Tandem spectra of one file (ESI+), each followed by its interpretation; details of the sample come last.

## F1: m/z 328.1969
87.0442 (rel. 27)
89.0598 (rel. 265) = C4H9O2+
103.0390 (rel. 24)
117.0546 (rel. 999) = C5H9O3+
133.0859 (rel. 152) = C6H13O3+
161.0809 (rel. 73) = C7H13O4+
177.1122 (rel. 51) = C8H17O4+
311.1703 (rel. 129) = C13H27O8+ (NH3 lost)
Call: [M+NH4]+ of C13H26O8, probably COC(=O)COCCOCCOCCOCCOCCO. Class: Carboxylic acids and derivatives. Retention 3.8 min.
Possible structures for C13H26O8 [M+NH4]+ (probability): COC(=O)COCCOCCOCCOCCOCCO (73%) | other (27%)

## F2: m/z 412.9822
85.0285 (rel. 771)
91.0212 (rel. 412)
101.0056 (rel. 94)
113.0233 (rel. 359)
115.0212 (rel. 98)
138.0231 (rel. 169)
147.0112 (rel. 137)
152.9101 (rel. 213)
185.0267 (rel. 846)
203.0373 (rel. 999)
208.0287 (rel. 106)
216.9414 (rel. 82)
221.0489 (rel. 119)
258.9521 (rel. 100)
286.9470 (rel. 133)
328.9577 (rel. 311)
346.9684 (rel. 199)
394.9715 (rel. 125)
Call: Likely metal adduct ion. Retention 4.5 min.

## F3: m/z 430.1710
89.0598 (rel. 133) = C4H9O2+
103.0391 (rel. 540) = C4H7O3+
117.0544 (rel. 166) = C5H9O3+
212.1183 (rel. 999)
285.1118 (rel. 144) = C17H17O4+
289.1075 (rel. 128) = C16H17O5+
303.1225 (rel. 208) = C17H19O5+
321.1331 (rel. 128) = C17H21O6+
331.1175 (rel. 261) = C18H19O6+ (CH9NO4 lost)
331.1538 (rel. 122)
335.1119 (rel. 137) = C17H19O7+ (C2H9NO3 lost)
349.1284 (rel. 357) = C18H21O7+ (CH7NO3 lost)
359.1101 (rel. 143)
367.1389 (rel. 221) = C18H23O8+ (CH5NO2 lost)
377.1226 (rel. 382) = C19H21O8+ (2 H2O + NH3 lost)
377.1612 (rel. 140)
395.1316 (rel. 409)
413.1432 (rel. 160) = C19H25O10+ (NH3 lost)
Call: C19H28NO10+; most likely C19H24O10 as [M+NH4]+. No structure assigned. Retention 4.2 min.

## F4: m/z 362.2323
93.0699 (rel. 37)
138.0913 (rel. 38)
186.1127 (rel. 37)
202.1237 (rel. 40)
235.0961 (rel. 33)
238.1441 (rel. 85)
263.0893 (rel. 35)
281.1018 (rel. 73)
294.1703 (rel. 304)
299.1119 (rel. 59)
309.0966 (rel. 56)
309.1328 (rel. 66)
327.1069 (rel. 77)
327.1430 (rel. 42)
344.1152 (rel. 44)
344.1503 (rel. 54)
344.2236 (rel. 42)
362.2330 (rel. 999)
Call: C21H32NO4+; most likely C21H31NO4 as [M+H]+. No structure assigned. Retention 4.1 min.

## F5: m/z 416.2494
87.0442 (rel. 40) = C4H7O2+
89.0598 (rel. 423) = C4H9O2+
99.0805 (rel. 20)
117.0546 (rel. 999) = C5H9O3+
133.0859 (rel. 297) = C6H13O3+
161.0809 (rel. 110) = C7H13O4+
177.1122 (rel. 91) = C8H17O4+
317.1385 (rel. 21)
335.1122 (rel. 23)
335.1491 (rel. 22)
363.1447 (rel. 29)
381.1172 (rel. 29)
381.1551 (rel. 29)
399.2173 (rel. 74)
Call: Tentatively COC(=O)COCCOCCOCCOCCOCCOCCOCCO or a related isomer (C17H34O10, [M+NH4]+). Class: Carboxylic acids and derivatives. Retention 4.4 min.
Possible structures for C17H34O10 [M+NH4]+ (probability): COC(=O)COCCOCCOCCOCCOCCOCCOCCO (38%) | other (62%)

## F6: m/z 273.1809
96.0808 (rel. 59) = C6H10N+
97.0648 (rel. 32)
111.0440 (rel. 100) = C6H7O2+
114.0913 (rel. 999) = C6H12NO+
115.0754 (rel. 93) = C6H11O2+
128.0704 (rel. 34)
131.1180 (rel. 45) = C6H15N2O+
143.0698 (rel. 35)
167.0708 (rel. 30)
169.0859 (rel. 50) = C9H13O3+
181.0859 (rel. 32)
201.1096 (rel. 906)
206.1179 (rel. 45) = C12H16NO2+ (CH9NO2 lost)
224.1281 (rel. 83) = C12H18NO3+ (CH7NO lost)
227.1183 (rel. 31)
241.1549 (rel. 221) = C12H21N2O3+ (CH4O lost)
245.1299 (rel. 30)
255.1127 (rel. 209)
Call: Tentatively 5-(6-acetamidohexanoylamino)pentanoic acid, CC(=O)NCCCCCC(=O)NCCCCC(=O)O or a related isomer (C13H24N2O4, [M+H]+). Class: Fatty Acyls. Retention 3.9 min.

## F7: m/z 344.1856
88.0395 (rel. 25)
148.1121 (rel. 639) = C10H14N+
196.1697 (rel. 111) = C12H22NO+
197.1730 (rel. 244)
203.1067 (rel. 20)
243.1020 (rel. 27) = C15H15O3+
245.1174 (rel. 29) = C15H17O3+ (C5H9NO lost)
263.0930 (rel. 22)
263.1279 (rel. 36) = C15H19O4+ (C5H7N lost)
273.1122 (rel. 20)
281.1022 (rel. 26)
291.1228 (rel. 49)
309.0969 (rel. 49)
309.1335 (rel. 71)
312.2001 (rel. 246)
327.1068 (rel. 23)
327.1439 (rel. 40)
344.1862 (rel. 999) = precursor
Call: Tentative composition C20H26NO4+. Retention 4.3 min.

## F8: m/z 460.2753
87.0442 (rel. 35)
89.0598 (rel. 340) = C4H9O2+
117.0546 (rel. 999) = C5H9O3+
133.0859 (rel. 253) = C6H13O3+
161.0809 (rel. 122) = C7H13O4+
177.1121 (rel. 78) = C8H17O4+
443.2480 (rel. 59) = C19H39O11+ (NH3 lost)
Call: [M+NH4]+ of C19H38O11, probably COC(=O)COCCOCCOCCOCCOCCOCCOCCOCCO. Retention 4.6 min.
Possible structures for C19H38O11 [M+NH4]+ (probability): COC(=O)COCCOCCOCCOCCOCCOCCOCCOCCO (74%) | O=C(O)CCOCCOCCOCCOCCOCCOCCOCCOCCO (5%) | other (21%)

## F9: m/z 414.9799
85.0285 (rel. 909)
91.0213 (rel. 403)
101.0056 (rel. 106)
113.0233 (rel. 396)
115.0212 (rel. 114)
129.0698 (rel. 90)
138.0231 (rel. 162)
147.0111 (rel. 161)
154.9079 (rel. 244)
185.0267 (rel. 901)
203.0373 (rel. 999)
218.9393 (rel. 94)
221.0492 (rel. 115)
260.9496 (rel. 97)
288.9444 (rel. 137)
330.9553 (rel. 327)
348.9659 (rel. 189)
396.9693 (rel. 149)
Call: Losses from the precursor: H2O to 396.9693. Small ions: 129.0698 C10H9+, 113.0233 C5H5O3+, 85.0285 C4H5O2+. Formula: undetermined. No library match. Retention 4.5 min.

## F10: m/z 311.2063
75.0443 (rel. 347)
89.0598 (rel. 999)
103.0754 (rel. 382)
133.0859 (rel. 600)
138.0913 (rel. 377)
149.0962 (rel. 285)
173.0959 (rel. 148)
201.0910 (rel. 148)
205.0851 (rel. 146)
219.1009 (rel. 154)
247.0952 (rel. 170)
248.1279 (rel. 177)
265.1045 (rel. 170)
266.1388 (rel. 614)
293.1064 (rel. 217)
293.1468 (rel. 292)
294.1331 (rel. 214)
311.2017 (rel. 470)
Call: Small ions: 138.0913 C8H12NO+, 133.0859 C6H13O3+, 103.0754 C5H11O2+, 89.0598 C4H9O2+, 75.0443 C3H7O2+. Formula: undetermined. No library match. Retention 3.9 min.

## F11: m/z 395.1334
225.0923 (rel. 265)
239.1078 (rel. 278)
241.1215 (rel. 267) = C16H17O2+
243.1015 (rel. 258) = C15H15O3+
257.1156 (rel. 264)
269.1176 (rel. 253) = C17H17O3+
285.1121 (rel. 397) = C17H17O4+
303.1239 (rel. 283)
313.1069 (rel. 464) = C18H17O5+ (CH6O4 lost)
313.1441 (rel. 354)
331.1186 (rel. 599) = C18H19O6+ (CH2O2 + H2O lost)
331.1550 (rel. 587)
349.1307 (rel. 428)
359.1142 (rel. 476)
359.1543 (rel. 301)
377.1211 (rel. 701)
377.1732 (rel. 557)
395.1355 (rel. 999) = precursor
Call: C19H23O9+; most likely C19H22O9 as [M+H]+. No structure assigned. Retention 3.9 min.

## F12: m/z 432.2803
87.0442 (rel. 54) = C4H7O2+
89.0598 (rel. 999) = C4H9O2+
131.0703 (rel. 20)
133.0859 (rel. 687) = C6H13O3+
177.1122 (rel. 206) = C8H17O4+
221.1385 (rel. 34)
371.2277 (rel. 22)
415.2537 (rel. 171) = C18H39O10+ (NH3 lost)
Call: [M+NH4]+ of C18H38O10, probably Nonaethylene glycol, OCCOCCOCCOCCOCCOCCOCCOCCOCCO. Class: Organooxygen compounds. Retention 3.9 min.
Possible structures for C18H38O10 [M+NH4]+ (probability): Nonaethylene glycol, OCCOCCOCCOCCOCCOCCOCCOCCOCCO (88%) | other (12%)

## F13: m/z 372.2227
87.0441 (rel. 27)
89.0597 (rel. 280) = C4H9O2+
103.0389 (rel. 23)
117.0545 (rel. 999) = C5H9O3+
133.0858 (rel. 222) = C6H13O3+
161.0807 (rel. 100) = C7H13O4+
177.1120 (rel. 52) = C8H17O4+
355.1962 (rel. 93) = C15H31O9+ (NH3 lost)
Call: [M+NH4]+ of C15H30O9, probably COC(=O)COCCOCCOCCOCCOCCOCCO. Class: Carboxylic acids and derivatives. Retention 4.1 min.
Possible structures for C15H30O9 [M+NH4]+ (probability): COC(=O)COCCOCCOCCOCCOCCOCCO (73%) | O=C(O)CCOCCOCCOCCOCCOCCOCCO (5%) | other (22%)

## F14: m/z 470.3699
100.1120 (rel. 153) = C6H14N+
139.0865 (rel. 20)
182.1538 (rel. 45) = C11H20NO+
209.1648 (rel. 199) = C12H21N2O+
210.1487 (rel. 177) = C12H20NO2+
226.1913 (rel. 77) = C12H24N3O+
326.2800 (rel. 38)
336.2280 (rel. 74)
435.3329 (rel. 269) = C24H43N4O3+ (H2O + NH3 lost)
453.3433 (rel. 999) = C24H45N4O4+ (NH3 lost)
Call: [M+NH4]+ of C24H44N4O4; best candidate, uncertain: O=C1CCCCC(=O)NCCCCCCNC(=O)CCCCC(=O)NCCCCCCN1. Class: Lactams. Retention 4.7 min.
Possible structures for C24H44N4O4 [M+NH4]+ (probability): O=C1CCCCC(=O)NCCCCCCNC(=O)CCCCC(=O)NCCCCCCN1 (68%) | other (32%)

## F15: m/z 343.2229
84.0809 (rel. 29)
85.0887 (rel. 33)
88.0394 (rel. 86) = C3H6NO2+
93.0699 (rel. 34)
98.0965 (rel. 27)
107.0855 (rel. 39)
133.1011 (rel. 28)
178.1226 (rel. 25)
196.1696 (rel. 999) = C12H22NO+
206.1175 (rel. 24)
224.1644 (rel. 23)
311.1966 (rel. 759) = C16H27N2O4+ (CH4O lost)
343.2231 (rel. 554) = precursor
Call: Tentative composition C17H31N2O5+. This scan alone may not settle the call. Retention 4.3 min.

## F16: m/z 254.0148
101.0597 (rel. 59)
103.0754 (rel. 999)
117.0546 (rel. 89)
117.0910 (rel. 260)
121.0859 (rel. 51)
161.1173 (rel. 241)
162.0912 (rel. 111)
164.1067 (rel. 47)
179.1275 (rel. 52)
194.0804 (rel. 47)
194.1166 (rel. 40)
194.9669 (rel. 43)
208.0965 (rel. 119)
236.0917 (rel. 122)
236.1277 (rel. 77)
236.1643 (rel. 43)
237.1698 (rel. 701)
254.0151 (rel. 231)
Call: Formula: undetermined. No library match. Retention 3.9 min.

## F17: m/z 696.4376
87.0442 (rel. 171) = C4H7O2+
89.0598 (rel. 999) = C4H9O2+
107.0703 (rel. 22)
117.0911 (rel. 22)
131.0706 (rel. 42) = C6H11O3+
133.0859 (rel. 659) = C6H13O3+
175.0969 (rel. 22)
177.1122 (rel. 186) = C8H17O4+
221.1382 (rel. 21)
679.4086 (rel. 30)
Call: [M+NH4]+ of C30H62O16, probably HO-PEG15-OH, OCCOCCOCCOCCOCCOCCOCCOCCOCCOCCOCCOCCOCCOCCOCCO. Class: Organooxygen compounds. Retention 4.9 min.
Possible structures for C30H62O16 [M+NH4]+ (probability): HO-PEG15-OH, OCCOCCOCCOCCOCCOCCOCCOCCOCCOCCOCCOCCOCCOCCOCCO (89%) | other (11%)

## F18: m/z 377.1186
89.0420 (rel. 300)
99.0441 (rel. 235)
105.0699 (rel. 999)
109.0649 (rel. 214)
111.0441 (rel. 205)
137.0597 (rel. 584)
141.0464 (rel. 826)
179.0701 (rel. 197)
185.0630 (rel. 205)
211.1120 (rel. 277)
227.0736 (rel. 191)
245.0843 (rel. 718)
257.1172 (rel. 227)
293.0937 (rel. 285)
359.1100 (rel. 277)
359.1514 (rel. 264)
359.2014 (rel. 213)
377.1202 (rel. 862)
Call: Small ions: 137.0597 C8H9O2+, 111.0441 C6H7O2+, 109.0649 C7H9O+, 105.0699 C8H9+, 99.0441 C5H7O2+. Formula: undetermined. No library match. Retention 4.8 min.

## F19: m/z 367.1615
162.1027 (rel. 71) = C9H12N3+
173.0968 (rel. 23)
188.0818 (rel. 248) = C10H10N3O+
215.1066 (rel. 28)
229.1219 (rel. 21)
243.1005 (rel. 23)
257.1168 (rel. 29)
261.1117 (rel. 21)
278.1501 (rel. 81) = C14H20N3O3+ (C2H3NO3 lost)
285.1126 (rel. 22)
303.1232 (rel. 46)
321.1349 (rel. 30)
322.1399 (rel. 999) = C15H20N3O5+ (CH3NO lost)
331.1187 (rel. 36)
335.1227 (rel. 26)
349.1304 (rel. 62)
367.1634 (rel. 601) = precursor
Call: Tentative composition C16H23N4O6+. This scan alone may not settle the call. Retention 4.3 min.

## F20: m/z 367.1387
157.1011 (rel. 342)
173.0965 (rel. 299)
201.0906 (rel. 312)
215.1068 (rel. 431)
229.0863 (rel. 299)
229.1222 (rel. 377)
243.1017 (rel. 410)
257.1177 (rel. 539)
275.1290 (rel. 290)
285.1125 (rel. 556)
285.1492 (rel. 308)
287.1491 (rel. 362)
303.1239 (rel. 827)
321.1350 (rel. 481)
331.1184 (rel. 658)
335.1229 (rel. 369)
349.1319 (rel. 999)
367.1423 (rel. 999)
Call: Losses from the precursor: 2 H2O to 331.1184. Small ions: 157.1011 C12H13+. Formula: undetermined. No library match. Retention 4.2 min.

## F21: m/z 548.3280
87.0442 (rel. 51) = C4H7O2+
89.0598 (rel. 388) = C4H9O2+
117.0546 (rel. 999) = C5H9O3+
133.0859 (rel. 258) = C6H13O3+
161.0809 (rel. 115) = C7H13O4+
177.1122 (rel. 74) = C8H17O4+
531.3013 (rel. 29)
Call: [M+NH4]+ of C23H46O13, probably COC(=O)COCCOCCOCCOCCOCCOCCOCCOCCOCCOCCO. Class: Carboxylic acids and derivatives. Retention 5.0 min.
Possible structures for C23H46O13 [M+NH4]+ (probability): COC(=O)COCCOCCOCCOCCOCCOCCOCCOCCOCCOCCO (73%) | O=C(O)CCOCCOCCOCCOCCOCCOCCOCCOCCOCCOCCO (4%) | other (23%)

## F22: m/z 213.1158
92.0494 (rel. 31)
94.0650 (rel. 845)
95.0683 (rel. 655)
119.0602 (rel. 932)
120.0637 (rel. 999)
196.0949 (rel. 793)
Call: Small ions: 94.0650 C6H8N+. Formula: undetermined. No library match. Retention 4.1 min.

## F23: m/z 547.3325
87.0442 (rel. 117) = C4H7O2+
89.0598 (rel. 999) = C4H9O2+
107.0703 (rel. 26)
131.0703 (rel. 31)
133.0859 (rel. 568) = C6H13O3+
177.1121 (rel. 118) = C8H17O4+
Call: [M+H]+ of C24H50O13, probably dodecaethylene glycol, OCCOCCOCCOCCOCCOCCOCCOCCOCCOCCOCCOCCO. Class: Organooxygen compounds. Retention 4.5 min.
Possible structures for C24H50O13 [M+H]+ (probability): dodecaethylene glycol, OCCOCCOCCOCCOCCOCCOCCOCCOCCOCCOCCOCCO (84%) | other (16%)

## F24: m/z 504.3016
87.0442 (rel. 44) = C4H7O2+
89.0598 (rel. 431) = C4H9O2+
117.0546 (rel. 999) = C5H9O3+
131.0704 (rel. 20)
133.0859 (rel. 289) = C6H13O3+
161.0809 (rel. 120) = C7H13O4+
177.1121 (rel. 86) = C8H17O4+
487.2735 (rel. 42)
Call: [M+NH4]+ of C21H42O12, probably COC(=O)COCCOCCOCCOCCOCCOCCOCCOCCOCCO. Class: Carboxylic acids and derivatives. Retention 4.8 min.
Possible structures for C21H42O12 [M+NH4]+ (probability): COC(=O)COCCOCCOCCOCCOCCOCCOCCOCCOCCO (78%) | other (22%)

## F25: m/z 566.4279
96.0808 (rel. 92) = C6H10N+
113.1074 (rel. 40) = C6H13N2+
114.0914 (rel. 316) = C6H12NO+
208.1807 (rel. 18) = C12H22N3+
209.1649 (rel. 273) = C12H21N2O+
226.1914 (rel. 87) = C12H24N3O+
227.1751 (rel. 40) = C12H23N2O2+
228.1596 (rel. 116) = C12H22NO3+
321.2657 (rel. 22) = C18H33N4O+
322.2490 (rel. 216) = C18H32N3O2+
339.2750 (rel. 54) = C18H35N4O2+
340.2581 (rel. 24)
341.2440 (rel. 45) = C18H33N2O4+
435.3333 (rel. 170) = C24H43N4O3+
452.3579 (rel. 18)
453.3427 (rel. 45) = C24H45N4O4+
548.4169 (rel. 420) = C30H54N5O4+ (H2O lost)
566.4276 (rel. 999) = precursor
Call: [M+H]+ of C30H55N5O5; best candidate, uncertain: O=C1CCCCCNC(=O)CCCCCNC(=O)CCCCCNC(=O)CCCCCNC(=O)CCCCCN1. Retention 4.9 min.
Possible structures for C30H55N5O5 [M+H]+ (probability): O=C1CCCCCNC(=O)CCCCCNC(=O)CCCCCNC(=O)CCCCCNC(=O)CCCCCN1 (58%) | other (42%)

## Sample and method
Source given for the study: environmental samples
Acquired on: Q Exactive
Sample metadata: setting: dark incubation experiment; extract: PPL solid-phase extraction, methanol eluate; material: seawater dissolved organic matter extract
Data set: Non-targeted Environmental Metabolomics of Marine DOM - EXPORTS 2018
